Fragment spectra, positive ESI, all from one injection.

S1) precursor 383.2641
366.1621:22
191.1280:37 = C9H19O4+
173.1176:54 = C9H17O3+
133.0860:100 = C6H13O3+
117.0911:31 = C6H13O2+
115.0754:80 = C6H11O2+
113.0598:39 = C6H9O2+
99.0805:29 = C6H11O+
97.0649:37 = C6H9O+
75.0443:91 = C3H7O2+
-> C18H39O8+; most likely C18H38O8 as [M+H]+. No structure assigned. Confidence 0.89. Elutes at 319 s.

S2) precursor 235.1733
235.1725:74 = C12H27O2S+ (precursor)
217.0862:5
175.1114:4
175.0755:16
173.1355:5 = C10H21S+
147.0804:3
133.1012:3
105.0369:100 = C4H9OS+
101.0597:5 = C5H9O2+
87.0264:12 = C4H7S+
-> Best ion formula, uncertain: C12H27O2S+. This spectrum alone may not be enough to confirm it. Confidence 0.56. Elutes at 332 s.

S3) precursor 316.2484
281.1385:21
263.1281:15
183.1017:81
174.1854:100 = C10H24NO+
165.0912:20 = C10H13O2+
143.0703:33 = C7H11O3+
125.0598:51 = C7H9O2+
123.0804:14 = C8H11O+
99.0441:30 = C5H7O2+
97.0648:19 = C6H9O+
-> Best ion formula, uncertain: C17H34NO4+. This spectrum alone may not be enough to confirm it. Confidence 0.73. Elutes at 321 s.

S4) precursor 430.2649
412.1176:40
395.1707:43
377.1615:39
331.1544:34
195.1014:42 = C11H15O3+
153.0912:33 = C9H13O2+
133.0860:63 = C6H13O3+
103.0390:80 = C4H7O3+
89.0598:100 = C4H9O2+
87.0442:39 = C4H7O2+
-> C18H40NO10+; most likely C18H36O10 as [M+NH4]+. No structure assigned. A better scan would help confirm this. Confidence 0.90. Elutes at 327 s.

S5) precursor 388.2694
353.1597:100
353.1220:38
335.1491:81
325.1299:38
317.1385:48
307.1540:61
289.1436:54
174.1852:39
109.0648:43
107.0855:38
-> Best ion formula, uncertain: C20H38NO6+. A better scan would help confirm this. Elutes at 325 s.

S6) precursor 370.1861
353.1606:63 = C18H25O7+
335.1502:100
335.1128:33
317.1396:56
307.1550:33 = C17H23O5+
289.1446:50 = C17H21O4+
271.1340:29 = C17H19O3+
262.1473:45
243.1383:29 = C16H19O2+
104.9827:36 = C2HO5+
-> The ion is C18H28NO7+. Confidence 1.00. Elutes at 321 s.

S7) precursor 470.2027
453.1797:37
435.1633:100
417.1948:33
417.1493:98
407.1733:43
399.1381:33
389.1599:81 = C21H25O7+
371.1489:74 = C21H23O6+
343.1546:48 = C20H23O5+
174.1853:49 = C10H24NO+
-> The ion is C22H32NO10+. Confidence 1.00. Elutes at 324 s.

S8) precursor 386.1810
369.1547:35 = C18H25O8+
351.1441:74 = C18H23O7+
333.1705:34
333.1334:46 = C18H21O6+
305.1385:43 = C17H21O5+
287.1281:32 = C17H19O4+
151.0247:52 = C4H7O6+
133.0140:47 = C4H5O5+
104.9827:100 = C2HO5+
75.0266:49
-> C18H28NO8+; most likely C18H24O8 as [M+NH4]+. No structure assigned. Confidence 0.86. Elutes at 323 s.

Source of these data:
Source given for the study: environmental samples
Acquired on: Q Exactive
Study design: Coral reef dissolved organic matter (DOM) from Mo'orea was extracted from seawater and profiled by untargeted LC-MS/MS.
Material: seawater DOM (PPL extract)
Method: Q Exactive LC-MS/MS, PPL extract
Setting: coral reef, Mo'orea
Study: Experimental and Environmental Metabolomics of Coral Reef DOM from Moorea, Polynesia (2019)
